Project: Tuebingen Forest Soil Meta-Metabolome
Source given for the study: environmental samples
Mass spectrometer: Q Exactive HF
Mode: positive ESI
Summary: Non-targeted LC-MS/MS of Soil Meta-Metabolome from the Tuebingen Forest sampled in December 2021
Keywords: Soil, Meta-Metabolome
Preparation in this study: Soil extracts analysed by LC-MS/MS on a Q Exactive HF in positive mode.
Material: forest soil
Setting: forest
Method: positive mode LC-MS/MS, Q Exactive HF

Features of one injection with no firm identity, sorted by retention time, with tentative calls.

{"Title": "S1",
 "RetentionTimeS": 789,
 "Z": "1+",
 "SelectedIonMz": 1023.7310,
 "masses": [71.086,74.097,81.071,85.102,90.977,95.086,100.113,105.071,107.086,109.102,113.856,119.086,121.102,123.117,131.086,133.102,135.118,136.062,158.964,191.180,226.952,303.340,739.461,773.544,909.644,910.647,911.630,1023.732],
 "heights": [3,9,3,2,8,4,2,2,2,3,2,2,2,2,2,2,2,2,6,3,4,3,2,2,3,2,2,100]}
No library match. No formula scored well. By mass alone: 119.086 C9H11+, 109.102 C8H13+, 100.113 C6H14N+, 95.086 C7H11+, 74.097 C4H12N+.

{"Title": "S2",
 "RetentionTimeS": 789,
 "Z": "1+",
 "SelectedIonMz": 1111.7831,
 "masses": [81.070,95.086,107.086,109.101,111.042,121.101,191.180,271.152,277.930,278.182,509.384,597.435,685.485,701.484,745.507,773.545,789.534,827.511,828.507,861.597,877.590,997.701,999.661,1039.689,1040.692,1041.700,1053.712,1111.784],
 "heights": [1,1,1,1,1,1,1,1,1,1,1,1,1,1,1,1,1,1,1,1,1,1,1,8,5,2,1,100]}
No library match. No formula scored well. By mass alone: 109.101 C8H13+, 107.086 C8H11+, 95.086 C7H11+, 81.070 C6H9+.

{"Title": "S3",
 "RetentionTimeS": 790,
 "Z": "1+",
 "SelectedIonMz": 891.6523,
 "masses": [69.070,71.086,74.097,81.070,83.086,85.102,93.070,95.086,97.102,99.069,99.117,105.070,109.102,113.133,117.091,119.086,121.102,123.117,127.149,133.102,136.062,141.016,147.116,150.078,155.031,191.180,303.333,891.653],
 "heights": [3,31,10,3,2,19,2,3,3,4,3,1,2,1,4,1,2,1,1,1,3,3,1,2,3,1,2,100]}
[M+Na]+ of C50H92O11; a weak lead is CCCCCCCCCCCCCCCCCC(=O)OCCOCCOCCOCCOCCOCCOCCOCCOCCOc1ccc(CCCCCCCC)cc1 or something close to it. Another ion of the same compound would help confirm this. Confidence 0.67.
Peaks:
- m/z 891.653 C50H92NaO11+ precursor
- m/z 155.031 C5H8NaO4+
- m/z 141.016 C4H6NaO4+
- m/z 127.149 C9H19+
- m/z 119.086 C9H11+
- m/z 117.091 C6H13O2+
- m/z 113.133 C8H17+
- m/z 109.102 C8H13+
- m/z 99.117 C7H15+
- m/z 97.102 C7H13+
- m/z 95.086 C7H11+
- m/z 93.070 C7H9+
- m/z 85.102 C6H13+
- m/z 83.086 C6H11+
- m/z 81.070 C6H9+
- m/z 71.086 C5H11+
- m/z 69.070 C5H9+

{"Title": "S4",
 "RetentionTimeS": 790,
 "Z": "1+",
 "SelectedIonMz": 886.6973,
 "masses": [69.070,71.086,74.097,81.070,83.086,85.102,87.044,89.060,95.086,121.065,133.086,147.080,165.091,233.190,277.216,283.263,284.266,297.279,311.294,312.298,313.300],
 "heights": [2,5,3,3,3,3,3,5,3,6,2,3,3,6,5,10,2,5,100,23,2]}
[M+NH4]+ of C50H92O11; a weak lead is CCCCCCCCCCCCCCCCCC(=O)OCCOCCOCCOCCOCCOCCOCCOCCOCCOc1ccc(CCCCCCCC)cc1 or something close to it. Confidence 0.51.
Structure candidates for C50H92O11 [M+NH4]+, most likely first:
- 0.42 CCCCCCCCCCCCCCCCCC(=O)OCCOCCOCCOCCOCCOCCOCCOCCOCCOc1ccc(CCCCCCCC)cc1
- 0.58 something else
Peaks:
- m/z 311.294 C20H39O2+
- m/z 297.279 C19H37O2+
- m/z 283.263 C18H35O2+
- m/z 277.216 C18H29O2+
- m/z 233.190 C16H25O+
- m/z 121.065 C8H9O+
- m/z 71.086 C5H11+

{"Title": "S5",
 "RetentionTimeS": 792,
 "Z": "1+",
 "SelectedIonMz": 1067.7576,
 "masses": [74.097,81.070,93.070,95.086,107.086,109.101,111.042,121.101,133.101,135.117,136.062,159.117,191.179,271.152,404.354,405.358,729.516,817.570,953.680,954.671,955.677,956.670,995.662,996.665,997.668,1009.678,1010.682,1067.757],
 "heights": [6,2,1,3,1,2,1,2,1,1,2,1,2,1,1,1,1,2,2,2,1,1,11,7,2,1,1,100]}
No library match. No formula scored well. By mass alone: 109.101 C8H13+, 107.086 C8H11+, 95.086 C7H11+, 93.070 C7H9+, 81.070 C6H9+, 74.097 C4H12N+.

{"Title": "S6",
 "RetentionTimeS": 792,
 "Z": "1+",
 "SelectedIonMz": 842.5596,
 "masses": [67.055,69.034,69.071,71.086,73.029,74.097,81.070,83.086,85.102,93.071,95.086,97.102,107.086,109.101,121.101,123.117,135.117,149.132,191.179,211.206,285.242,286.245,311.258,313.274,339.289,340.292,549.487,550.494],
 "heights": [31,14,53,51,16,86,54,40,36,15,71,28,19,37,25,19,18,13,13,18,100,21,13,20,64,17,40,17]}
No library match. No formula scored well. By mass alone: 149.132 C11H17+, 109.101 C8H13+, 107.086 C8H11+, 97.102 C7H13+, 95.086 C7H11+, 85.102 C6H13+, 83.086 C6H11+, 81.070 C6H9+, 69.034 C4H5O+.

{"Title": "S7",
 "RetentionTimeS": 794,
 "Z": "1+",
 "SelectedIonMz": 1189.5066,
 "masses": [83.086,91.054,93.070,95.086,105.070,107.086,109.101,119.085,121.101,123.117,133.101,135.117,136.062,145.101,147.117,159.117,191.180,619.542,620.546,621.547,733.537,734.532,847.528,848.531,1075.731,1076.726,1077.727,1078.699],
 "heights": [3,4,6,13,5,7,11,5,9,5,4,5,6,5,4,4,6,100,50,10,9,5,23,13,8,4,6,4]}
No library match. No formula scored well. By mass alone: 109.101 C8H13+, 107.086 C8H11+, 95.086 C7H11+, 93.070 C7H9+.

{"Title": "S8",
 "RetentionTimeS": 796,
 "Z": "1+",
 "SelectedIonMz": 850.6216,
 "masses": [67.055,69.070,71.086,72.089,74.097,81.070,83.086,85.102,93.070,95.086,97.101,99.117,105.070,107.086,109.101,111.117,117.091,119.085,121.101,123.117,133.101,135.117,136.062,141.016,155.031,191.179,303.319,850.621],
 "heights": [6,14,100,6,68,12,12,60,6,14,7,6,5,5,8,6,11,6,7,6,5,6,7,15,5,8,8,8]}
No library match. No formula scored well. By mass alone: 119.085 C9H11+, 117.091 C6H13O2+, 111.117 C8H15+, 109.101 C8H13+, 107.086 C8H11+, 99.117 C7H15+, 97.101 C7H13+, 95.086 C7H11+, 93.070 C7H9+, 85.102 C6H13+, 83.086 C6H11+, 81.070 C6H9+, 74.097 C4H12N+, 69.070 C5H9+, 67.055 C5H7+.

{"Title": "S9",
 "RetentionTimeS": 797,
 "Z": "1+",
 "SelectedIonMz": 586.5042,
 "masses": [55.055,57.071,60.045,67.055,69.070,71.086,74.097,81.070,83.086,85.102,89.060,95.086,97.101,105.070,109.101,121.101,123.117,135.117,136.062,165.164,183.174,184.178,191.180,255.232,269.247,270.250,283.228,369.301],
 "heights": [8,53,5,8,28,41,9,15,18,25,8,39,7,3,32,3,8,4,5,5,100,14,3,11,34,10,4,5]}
Ion formula probably C34H68NO6+.
Peaks:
- m/z 369.301 C22H41O4+
- m/z 269.247 C17H33O2+
- m/z 255.232 C16H31O2+
- m/z 183.174 C12H23O+
- m/z 165.164 C12H21+
- m/z 109.101 C8H13+
- m/z 97.101 C7H13+
- m/z 95.086 C7H11+
- m/z 85.102 C6H13+
- m/z 83.086 C6H11+
- m/z 81.070 C6H9+
- m/z 71.086 C5H11+
- m/z 69.070 C5H9+
- m/z 67.055 C5H7+
- m/z 57.071 C4H9+
- m/z 55.055 C4H7+

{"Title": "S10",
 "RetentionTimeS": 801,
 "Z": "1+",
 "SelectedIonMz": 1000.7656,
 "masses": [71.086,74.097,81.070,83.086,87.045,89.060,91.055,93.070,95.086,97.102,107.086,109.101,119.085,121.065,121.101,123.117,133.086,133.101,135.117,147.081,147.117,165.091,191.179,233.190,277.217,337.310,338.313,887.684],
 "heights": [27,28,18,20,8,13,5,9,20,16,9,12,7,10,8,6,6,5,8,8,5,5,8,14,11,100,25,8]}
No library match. No formula scored well. By mass alone: 165.091 C10H13O2+, 121.065 C8H9O+, 119.085 C9H11+, 109.101 C8H13+, 107.086 C8H11+, 97.102 C7H13+, 95.086 C7H11+, 93.070 C7H9+, 91.055 C7H7+, 89.060 C4H9O2+, 87.045 C4H7O2+, 83.086 C6H11+, 81.070 C6H9+.

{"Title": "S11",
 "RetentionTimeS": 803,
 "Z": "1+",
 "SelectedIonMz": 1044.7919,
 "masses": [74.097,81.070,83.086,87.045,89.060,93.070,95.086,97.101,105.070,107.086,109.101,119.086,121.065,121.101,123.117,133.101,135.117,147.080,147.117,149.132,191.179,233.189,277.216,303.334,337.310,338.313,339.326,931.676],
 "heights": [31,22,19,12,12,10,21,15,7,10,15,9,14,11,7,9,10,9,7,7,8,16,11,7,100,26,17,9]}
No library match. No formula scored well. By mass alone: 149.132 C11H17+, 147.080 C10H11O+, 121.065 C8H9O+, 119.086 C9H11+, 109.101 C8H13+, 107.086 C8H11+, 105.070 C8H9+, 97.101 C7H13+, 95.086 C7H11+, 93.070 C7H9+, 89.060 C4H9O2+, 87.045 C4H7O2+, 83.086 C6H11+, 81.070 C6H9+, 74.097 C4H12N+.

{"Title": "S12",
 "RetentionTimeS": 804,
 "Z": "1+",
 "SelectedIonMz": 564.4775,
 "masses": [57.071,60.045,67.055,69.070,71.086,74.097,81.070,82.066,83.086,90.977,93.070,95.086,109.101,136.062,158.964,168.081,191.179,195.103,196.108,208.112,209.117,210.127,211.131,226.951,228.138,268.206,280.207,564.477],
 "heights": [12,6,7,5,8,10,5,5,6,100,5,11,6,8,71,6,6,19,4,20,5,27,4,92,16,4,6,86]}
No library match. No formula scored well. By mass alone: 109.101 C8H13+, 95.086 C7H11+, 83.086 C6H11+, 82.066 C5H8N+, 81.070 C6H9+, 74.097 C4H12N+, 71.086 C5H11+, 69.070 C5H9+.

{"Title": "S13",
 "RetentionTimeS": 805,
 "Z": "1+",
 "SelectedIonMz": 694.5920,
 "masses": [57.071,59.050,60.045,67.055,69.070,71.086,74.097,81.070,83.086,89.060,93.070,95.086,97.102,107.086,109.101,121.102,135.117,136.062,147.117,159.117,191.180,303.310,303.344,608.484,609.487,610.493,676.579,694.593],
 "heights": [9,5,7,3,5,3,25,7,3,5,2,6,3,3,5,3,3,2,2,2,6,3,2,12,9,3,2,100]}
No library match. No formula scored well. By mass alone: 109.101 C8H13+, 107.086 C8H11+, 97.102 C7H13+, 95.086 C7H11+, 93.070 C7H9+, 89.060 C4H9O2+, 83.086 C6H11+, 81.070 C6H9+. Possible markers: 89.060 (polyethylene glycol unit).

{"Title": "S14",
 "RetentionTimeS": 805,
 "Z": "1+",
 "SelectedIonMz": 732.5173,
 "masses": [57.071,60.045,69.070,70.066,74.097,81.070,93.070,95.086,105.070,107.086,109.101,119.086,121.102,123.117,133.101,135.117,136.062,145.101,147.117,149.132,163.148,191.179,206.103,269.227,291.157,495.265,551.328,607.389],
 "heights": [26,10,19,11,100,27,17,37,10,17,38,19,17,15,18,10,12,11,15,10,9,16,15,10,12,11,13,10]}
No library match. Candidate ion formulas, none certain: C39H75NO9P+ (score 0.69, explains 79%). Top candidate: [M+H]+ of C39H74NO9P. Assuming C39H75NO9P+: fragment formulas: 269.227 C20H29+, 206.103 C8H16NO5+, 191.179 C14H23+, 163.148 C12H19+, 149.132 C11H17+, 119.086 C9H11+, 109.101 C8H13+, 107.086 C8H11+, 105.070 C8H9+, 95.086 C7H11+, 93.070 C7H9+, 81.070 C6H9+, 74.097 C4H12N+, 70.066 C4H8N+, 69.070 C5H9+, 60.045 C2H6NO+, 57.071 C4H9+.

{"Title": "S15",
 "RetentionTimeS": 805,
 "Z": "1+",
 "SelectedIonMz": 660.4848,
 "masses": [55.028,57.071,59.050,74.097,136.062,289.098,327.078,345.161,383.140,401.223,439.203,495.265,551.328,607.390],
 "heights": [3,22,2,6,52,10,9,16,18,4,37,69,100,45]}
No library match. No formula scored well. By mass alone: 74.097 C4H12N+.

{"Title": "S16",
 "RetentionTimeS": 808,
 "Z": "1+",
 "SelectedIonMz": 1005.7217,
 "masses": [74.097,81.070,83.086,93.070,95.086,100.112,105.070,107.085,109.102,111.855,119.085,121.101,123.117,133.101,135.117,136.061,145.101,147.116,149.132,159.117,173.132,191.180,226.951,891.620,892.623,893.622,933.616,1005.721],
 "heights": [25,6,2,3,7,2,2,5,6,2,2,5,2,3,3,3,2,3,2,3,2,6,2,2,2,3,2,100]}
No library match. No formula scored well. By mass alone: 119.085 C9H11+, 109.102 C8H13+, 107.085 C8H11+, 105.070 C8H9+, 100.112 C6H14N+, 95.086 C7H11+, 93.070 C7H9+, 83.086 C6H11+, 81.070 C6H9+, 74.097 C4H12N+.

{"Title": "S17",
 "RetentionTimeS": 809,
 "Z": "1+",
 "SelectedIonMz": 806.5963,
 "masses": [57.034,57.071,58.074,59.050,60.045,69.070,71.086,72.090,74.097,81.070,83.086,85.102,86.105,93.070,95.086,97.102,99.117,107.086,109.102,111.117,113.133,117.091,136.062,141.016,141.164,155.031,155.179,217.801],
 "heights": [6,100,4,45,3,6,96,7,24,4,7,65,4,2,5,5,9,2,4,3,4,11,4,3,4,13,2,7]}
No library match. No formula scored well. By mass alone: 117.091 C6H13O2+, 99.117 C7H15+, 97.102 C7H13+, 85.102 C6H13+, 83.086 C6H11+.

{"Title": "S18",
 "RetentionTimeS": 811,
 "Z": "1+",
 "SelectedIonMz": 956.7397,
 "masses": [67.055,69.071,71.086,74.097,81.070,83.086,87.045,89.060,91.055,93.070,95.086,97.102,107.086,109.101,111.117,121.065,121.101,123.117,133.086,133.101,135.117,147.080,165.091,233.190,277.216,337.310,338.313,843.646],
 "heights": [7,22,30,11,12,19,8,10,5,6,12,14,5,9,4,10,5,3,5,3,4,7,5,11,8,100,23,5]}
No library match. No formula scored well. By mass alone: 147.080 C10H11O+, 121.065 C8H9O+, 109.101 C8H13+, 97.102 C7H13+, 95.086 C7H11+, 93.070 C7H9+, 91.055 C7H7+, 89.060 C4H9O2+, 87.045 C4H7O2+, 83.086 C6H11+, 81.070 C6H9+.

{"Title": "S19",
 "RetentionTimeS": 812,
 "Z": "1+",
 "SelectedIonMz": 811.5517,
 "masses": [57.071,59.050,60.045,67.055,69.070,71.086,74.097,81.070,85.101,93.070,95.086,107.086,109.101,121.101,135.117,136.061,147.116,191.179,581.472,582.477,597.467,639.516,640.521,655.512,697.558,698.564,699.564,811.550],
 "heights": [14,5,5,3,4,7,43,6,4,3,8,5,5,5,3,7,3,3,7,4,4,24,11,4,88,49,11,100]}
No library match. No formula scored well. By mass alone: 109.101 C8H13+, 107.086 C8H11+, 95.086 C7H11+, 81.070 C6H9+, 74.097 C4H12N+, 71.086 C5H11+.
